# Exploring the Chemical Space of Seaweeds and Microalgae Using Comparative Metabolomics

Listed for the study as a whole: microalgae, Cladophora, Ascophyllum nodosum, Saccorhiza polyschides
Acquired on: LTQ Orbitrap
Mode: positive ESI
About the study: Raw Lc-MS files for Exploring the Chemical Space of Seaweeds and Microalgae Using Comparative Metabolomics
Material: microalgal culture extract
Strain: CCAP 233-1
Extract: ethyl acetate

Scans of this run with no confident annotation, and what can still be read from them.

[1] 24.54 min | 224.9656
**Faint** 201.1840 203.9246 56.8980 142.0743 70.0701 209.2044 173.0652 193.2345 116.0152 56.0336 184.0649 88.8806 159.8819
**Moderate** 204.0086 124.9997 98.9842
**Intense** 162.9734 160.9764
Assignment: Reads as inorganic or metal-containing ion.

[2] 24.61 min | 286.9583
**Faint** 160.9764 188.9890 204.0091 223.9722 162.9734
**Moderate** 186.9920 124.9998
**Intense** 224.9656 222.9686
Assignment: Ion formula probably C6H13Cl3O4P+. What was isolated is the M+2 isotope of that ion.

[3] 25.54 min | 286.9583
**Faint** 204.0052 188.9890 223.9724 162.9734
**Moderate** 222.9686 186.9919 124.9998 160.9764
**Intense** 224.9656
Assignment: Reads as inorganic or metal-containing ion.

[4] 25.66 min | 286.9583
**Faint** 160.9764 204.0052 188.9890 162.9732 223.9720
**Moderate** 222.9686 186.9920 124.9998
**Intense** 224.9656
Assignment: Ion formula probably C6H13Cl3O4P+. What was isolated is the M+2 isotope of that ion.

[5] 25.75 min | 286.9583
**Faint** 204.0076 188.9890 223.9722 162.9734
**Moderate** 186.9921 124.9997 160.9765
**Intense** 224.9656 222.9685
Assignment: Ion formula C6H13Cl3O4P+; adduct and structure open. What was isolated is the M+2 isotope of that ion.

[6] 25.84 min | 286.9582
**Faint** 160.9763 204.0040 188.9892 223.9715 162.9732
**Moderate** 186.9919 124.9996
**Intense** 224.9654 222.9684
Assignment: Reads as inorganic or metal-containing ion.

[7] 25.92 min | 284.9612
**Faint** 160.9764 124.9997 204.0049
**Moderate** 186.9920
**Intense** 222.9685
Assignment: Tentatively Tris(2-chloroethyl) phosphate, O=P(OCCCl)(OCCCl)OCCCl or a related isomer (C6H12Cl3O4P, [M+H]+).
Ranked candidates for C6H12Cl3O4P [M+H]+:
- 43% Tris(2-chloroethyl) phosphate, O=P(OCCCl)(OCCCl)OCCCl
- 57% none of these

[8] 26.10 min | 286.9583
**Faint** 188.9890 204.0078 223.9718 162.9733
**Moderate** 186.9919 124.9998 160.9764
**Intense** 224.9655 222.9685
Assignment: Ion formula C6H13Cl3O4P+; adduct and structure open. What was isolated is the M+2 isotope of that ion.

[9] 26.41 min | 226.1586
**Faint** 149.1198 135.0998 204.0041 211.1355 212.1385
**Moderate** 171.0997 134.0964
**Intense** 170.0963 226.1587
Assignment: Ion formula probably C16H20N+. A better scan would help confirm this.
Fragment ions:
- 134.0964 = C9H12N+
- 149.1198 = C10H15N+•
- 170.0963 = C12H12N+
- 226.1587 = precursor

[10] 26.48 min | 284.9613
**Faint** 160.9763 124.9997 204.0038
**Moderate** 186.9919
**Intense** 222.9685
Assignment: Tentatively Tris(2-chloroethyl) phosphate, O=P(OCCCl)(OCCCl)OCCCl or a related isomer (C6H12Cl3O4P, [M+H]+).
Ranked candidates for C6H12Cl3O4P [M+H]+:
- 43% Tris(2-chloroethyl) phosphate, O=P(OCCCl)(OCCCl)OCCCl
- 57% none of these

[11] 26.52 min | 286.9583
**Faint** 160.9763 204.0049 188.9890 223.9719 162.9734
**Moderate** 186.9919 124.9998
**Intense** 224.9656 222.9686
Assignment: Ion formula probably C6H13Cl3O4P+. What was isolated is the M+2 isotope of that ion.

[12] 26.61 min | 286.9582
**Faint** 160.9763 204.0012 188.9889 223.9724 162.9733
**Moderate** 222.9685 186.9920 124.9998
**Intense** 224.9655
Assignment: Ion formula C6H13Cl3O4P+; adduct and structure open. What was isolated is the M+2 isotope of that ion.

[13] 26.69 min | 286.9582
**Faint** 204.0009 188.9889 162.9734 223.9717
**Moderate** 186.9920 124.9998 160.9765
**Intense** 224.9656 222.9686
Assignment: Ion formula C6H13Cl3O4P+; adduct and structure open. What was isolated is the M+2 isotope of that ion.

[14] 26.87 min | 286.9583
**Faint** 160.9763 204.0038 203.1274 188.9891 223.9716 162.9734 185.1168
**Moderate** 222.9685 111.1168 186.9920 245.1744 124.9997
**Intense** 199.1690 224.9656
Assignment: Ion formula probably C6H13Cl3O4P+. What was isolated is the M+2 isotope of that ion.

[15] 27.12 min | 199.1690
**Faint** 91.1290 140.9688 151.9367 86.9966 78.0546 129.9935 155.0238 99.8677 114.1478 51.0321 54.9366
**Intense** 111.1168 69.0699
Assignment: Ion formula C12H23O2+; adduct and structure open. A better scan would help confirm this.
Fragment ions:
- 69.0699 = C5H9+
- 111.1168 = C8H15+

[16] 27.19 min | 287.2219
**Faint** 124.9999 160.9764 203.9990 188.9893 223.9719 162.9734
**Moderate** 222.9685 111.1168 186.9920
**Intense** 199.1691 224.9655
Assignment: C16H31O4+; most likely C16H30O4 as [M+H]+. No structure assigned. Much of the strong signal is not assigned to this ion.

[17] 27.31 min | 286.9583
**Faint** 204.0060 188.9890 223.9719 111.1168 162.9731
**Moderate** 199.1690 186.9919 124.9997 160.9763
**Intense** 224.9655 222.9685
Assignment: Ion formula probably C6H13Cl3O4P+. What was isolated is the M+2 isotope of that ion.

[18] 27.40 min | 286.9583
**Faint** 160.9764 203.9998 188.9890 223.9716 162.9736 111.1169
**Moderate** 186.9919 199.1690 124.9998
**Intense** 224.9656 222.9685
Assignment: Ion formula probably C6H13Cl3O4P+. What was isolated is the M+2 isotope of that ion.

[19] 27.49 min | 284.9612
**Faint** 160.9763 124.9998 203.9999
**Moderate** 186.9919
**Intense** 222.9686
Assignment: Tentatively Tris(2-chloroethyl) phosphate, O=P(OCCCl)(OCCCl)OCCCl or a related isomer (C6H12Cl3O4P, [M+H]+).
Ranked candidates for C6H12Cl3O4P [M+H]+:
- 42% Tris(2-chloroethyl) phosphate, O=P(OCCCl)(OCCCl)OCCCl
- 58% none of these

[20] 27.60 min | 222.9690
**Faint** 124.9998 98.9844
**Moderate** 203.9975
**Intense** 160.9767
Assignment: Ion formula C4H10Cl2O4P+; adduct and structure open. Possibly formed in the source.

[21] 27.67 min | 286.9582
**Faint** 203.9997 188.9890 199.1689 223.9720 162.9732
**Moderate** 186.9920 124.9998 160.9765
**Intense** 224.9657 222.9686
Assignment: Ion formula C6H13Cl3O4P+; adduct and structure open. What was isolated is the M+2 isotope of that ion.

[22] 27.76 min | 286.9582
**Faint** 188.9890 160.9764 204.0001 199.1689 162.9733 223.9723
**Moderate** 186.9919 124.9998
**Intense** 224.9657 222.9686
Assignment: Ion formula C6H13Cl3O4P+; adduct and structure open. What was isolated is the M+2 isotope of that ion.
